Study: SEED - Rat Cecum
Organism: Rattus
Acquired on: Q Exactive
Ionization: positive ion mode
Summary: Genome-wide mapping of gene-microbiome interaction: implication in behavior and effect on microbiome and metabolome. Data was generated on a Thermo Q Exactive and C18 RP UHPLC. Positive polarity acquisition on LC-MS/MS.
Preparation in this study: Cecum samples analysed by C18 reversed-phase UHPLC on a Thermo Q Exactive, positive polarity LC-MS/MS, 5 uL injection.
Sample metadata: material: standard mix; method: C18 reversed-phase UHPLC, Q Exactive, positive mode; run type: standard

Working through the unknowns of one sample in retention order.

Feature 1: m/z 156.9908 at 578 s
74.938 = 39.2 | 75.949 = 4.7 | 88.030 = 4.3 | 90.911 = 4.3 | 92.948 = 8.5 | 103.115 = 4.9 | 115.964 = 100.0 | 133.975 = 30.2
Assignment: Likely inorganic or metal-containing ion. Estimated probability 0.80.

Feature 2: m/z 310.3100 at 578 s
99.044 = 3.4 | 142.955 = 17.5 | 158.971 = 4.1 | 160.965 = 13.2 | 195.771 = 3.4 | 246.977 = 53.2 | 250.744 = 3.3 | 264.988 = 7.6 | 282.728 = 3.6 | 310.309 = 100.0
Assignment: Composition C20H40NO+; not identified further. Possibly formed in the source.

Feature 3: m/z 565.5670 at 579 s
281.295 = 27.5 = C18H37N2+ | 282.279 = 100.0 = C18H36NO+ | 283.282 = 9.4 | 299.305 = 17.3 = C18H39N2O+ | 309.326 = 26.3 = C20H41N2+ | 310.310 = 96.7 = C20H40NO+ | 311.313 = 11.7 | 327.337 = 17.4 = C20H43N2O+ | 565.565 = 4.1 = precursor
Assignment: Likely N-[2-(hexadecanoylamino)ethyl]octadecanamide, CCCCCCCCCCCCCCCCCC(=O)NCCNC(=O)CCCCCCCCCCCCCCC or a close isomer (C36H72N2O2, [M+H]+). Estimated probability 0.73.
Structure candidates for C36H72N2O2 [M+H]+, most likely first: N-[2-(hexadecanoylamino)ethyl]octadecanamide, CCCCCCCCCCCCCCCCCC(=O)NCCNC(=O)CCCCCCCCCCCCCCC (73%); not listed (27%)

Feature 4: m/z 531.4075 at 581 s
55.055 = 5.7 = C4H7+ | 57.070 = 16.4 = C4H9+ | 64.075 = 6.2 | 71.086 = 32.7 = C5H11+ | 73.029 = 17.3 = C3H5O2+ | 85.101 = 15.5 = C6H13+ | 97.101 = 7.8 = C7H13+ | 105.001 = 100.0 = C3H5O2S+ | 111.117 = 7.2 = C8H15+ | 408.294 = 8.1
Assignment: Likely CCCCCCCCCCCCOC(=O)CCSCCC(=O)OCCCCCCC(O)CCCCC or a close isomer (C30H58O5S, [M+H]+). Likely class: Carboxylic acids and derivatives. Estimated probability 0.85.
Structure candidates for C30H58O5S [M+H]+, most likely first: Didodecyl 3,3'-sulphinylbispropionate, CCCCCCCCCCCCOC(=O)CC[S+]([O-])CCC(=O)OCCCCCCCCCCCC (30%); CCCCCCCCCCCCOC(=O)CCSCCC(=O)OCCCCCCC(O)CCCCC (5%); CCCCCCCCCCCCOC(=O)CCSCC(O)C(=O)OCCCCCCCCCCCC (4%); CC(C)CCCCCCCCCOC(=O)CC[S+]([O-])CCC(=O)OCCCCCCCCCC(C)C (in silico) (3%); CCCCCCCCCCCCOC(=O)CCSCCC(=O)OCCCCCCCCCCCCO (in silico) (3%); not listed (55%)

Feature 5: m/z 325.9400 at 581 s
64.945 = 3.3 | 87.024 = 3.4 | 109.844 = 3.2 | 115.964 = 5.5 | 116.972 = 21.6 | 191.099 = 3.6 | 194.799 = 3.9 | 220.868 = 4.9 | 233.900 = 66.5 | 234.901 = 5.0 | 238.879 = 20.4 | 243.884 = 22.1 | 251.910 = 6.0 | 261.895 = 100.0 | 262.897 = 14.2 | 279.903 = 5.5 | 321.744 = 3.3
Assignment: Likely inorganic or metal-containing ion. Estimated probability 0.80.

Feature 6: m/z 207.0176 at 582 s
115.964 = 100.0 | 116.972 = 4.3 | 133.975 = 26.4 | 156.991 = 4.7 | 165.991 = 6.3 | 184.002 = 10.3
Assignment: Likely inorganic or metal-containing ion. Estimated probability 0.80.

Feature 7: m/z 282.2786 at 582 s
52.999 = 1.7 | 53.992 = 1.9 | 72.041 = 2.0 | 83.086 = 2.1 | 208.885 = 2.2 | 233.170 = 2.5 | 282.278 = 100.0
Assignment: Tentative composition C18H36NO+. Possibly formed in the source.

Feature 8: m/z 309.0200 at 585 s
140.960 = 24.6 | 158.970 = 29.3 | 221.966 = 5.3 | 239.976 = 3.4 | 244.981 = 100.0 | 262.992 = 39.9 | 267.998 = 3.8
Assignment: Likely inorganic or metal-containing ion. Estimated probability 0.80.

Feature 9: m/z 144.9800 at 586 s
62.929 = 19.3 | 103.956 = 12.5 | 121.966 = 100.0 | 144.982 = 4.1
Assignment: Likely inorganic or metal-containing ion. A better scan would help confirm this. Estimated probability 0.77.

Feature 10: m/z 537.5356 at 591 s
148.980 = 3.0 | 281.294 = 32.5 = C18H37N2+ | 282.084 = 3.2 | 282.279 = 100.0 = C18H36NO+ | 283.282 = 11.8 | 299.305 = 21.4 = C18H39N2O+ | 380.759 = 3.2 | 451.931 = 3.7
Assignment: Tentatively N-[2-(hexadecanoylamino)ethyl]hexadecanamide, CCCCCCCCCCCCCCCC(=O)NCCNC(=O)CCCCCCCCCCCCCCC or a related isomer (C34H68N2O2, [M+H]+). Estimated probability 0.67.
Structure candidates for C34H68N2O2 [M+H]+, most likely first: N-[2-(hexadecanoylamino)ethyl]hexadecanamide, CCCCCCCCCCCCCCCC(=O)NCCNC(=O)CCCCCCCCCCCCCCC (67%); not listed (33%)

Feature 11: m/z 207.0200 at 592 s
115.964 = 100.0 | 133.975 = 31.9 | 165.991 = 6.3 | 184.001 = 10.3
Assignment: Likely inorganic or metal-containing ion. A better scan would help confirm this. Estimated probability 0.78.

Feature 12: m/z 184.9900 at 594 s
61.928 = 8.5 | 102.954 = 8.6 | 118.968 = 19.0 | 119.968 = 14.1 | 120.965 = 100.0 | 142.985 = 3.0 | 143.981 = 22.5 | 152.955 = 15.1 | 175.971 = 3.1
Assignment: Likely inorganic or metal-containing ion. Estimated probability 0.80.

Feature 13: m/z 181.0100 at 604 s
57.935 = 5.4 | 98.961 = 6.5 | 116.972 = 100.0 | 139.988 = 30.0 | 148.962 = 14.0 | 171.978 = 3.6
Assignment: Likely inorganic or metal-containing ion. Estimated probability 0.80.

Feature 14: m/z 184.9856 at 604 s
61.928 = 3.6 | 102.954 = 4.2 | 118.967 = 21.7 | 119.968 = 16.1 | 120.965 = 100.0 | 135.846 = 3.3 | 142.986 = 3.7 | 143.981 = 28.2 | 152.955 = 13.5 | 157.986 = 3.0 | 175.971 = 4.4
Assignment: Likely inorganic or metal-containing ion. Estimated probability 0.80.

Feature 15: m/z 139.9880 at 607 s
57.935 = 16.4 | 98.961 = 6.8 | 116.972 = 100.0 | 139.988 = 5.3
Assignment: Likely inorganic or metal-containing ion. Estimated probability 0.80.

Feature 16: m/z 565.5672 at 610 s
281.295 = 21.4 = C18H37N2+ | 282.279 = 100.0 = C18H36NO+ | 282.307 = 4.9 | 283.283 = 4.0 | 299.306 = 14.2 = C18H39N2O+ | 309.326 = 32.0 = C20H41N2+ | 310.309 = 79.9 = C20H40NO+ | 311.315 = 13.4 | 327.339 = 5.4
Assignment: Likely N-[2-(hexadecanoylamino)ethyl]octadecanamide, CCCCCCCCCCCCCCCCCC(=O)NCCNC(=O)CCCCCCCCCCCCCCC or a close isomer (C36H72N2O2, [M+H]+). Likely class: Fatty Acyls. Estimated probability 0.73.
Structure candidates for C36H72N2O2 [M+H]+, most likely first: N-[2-(hexadecanoylamino)ethyl]octadecanamide, CCCCCCCCCCCCCCCCCC(=O)NCCNC(=O)CCCCCCCCCCCCCCC (73%); not listed (27%)

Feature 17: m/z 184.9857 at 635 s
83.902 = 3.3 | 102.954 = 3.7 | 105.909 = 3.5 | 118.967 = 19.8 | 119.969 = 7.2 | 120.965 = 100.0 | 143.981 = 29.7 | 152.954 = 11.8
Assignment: Likely inorganic or metal-containing ion. Estimated probability 0.80.

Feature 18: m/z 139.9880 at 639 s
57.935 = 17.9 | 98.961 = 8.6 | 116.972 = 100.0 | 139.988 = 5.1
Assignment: Likely inorganic or metal-containing ion. Estimated probability 0.80.

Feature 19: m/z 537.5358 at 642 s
99.912 = 3.1 | 189.923 = 3.9 | 195.246 = 3.5 | 281.295 = 31.4 = C18H37N2+ | 282.279 = 100.0 = C18H36NO+ | 283.282 = 12.0 | 299.305 = 25.9 = C18H39N2O+ | 328.902 = 3.2 | 376.293 = 4.2 | 465.285 = 3.8
Assignment: Tentatively N-[2-(hexadecanoylamino)ethyl]hexadecanamide, CCCCCCCCCCCCCCCC(=O)NCCNC(=O)CCCCCCCCCCCCCCC or a related isomer (C34H68N2O2, [M+H]+). Estimated probability 0.67.
Structure candidates for C34H68N2O2 [M+H]+, most likely first: N-[2-(hexadecanoylamino)ethyl]hexadecanamide, CCCCCCCCCCCCCCCC(=O)NCCNC(=O)CCCCCCCCCCCCCCC (67%); not listed (33%)
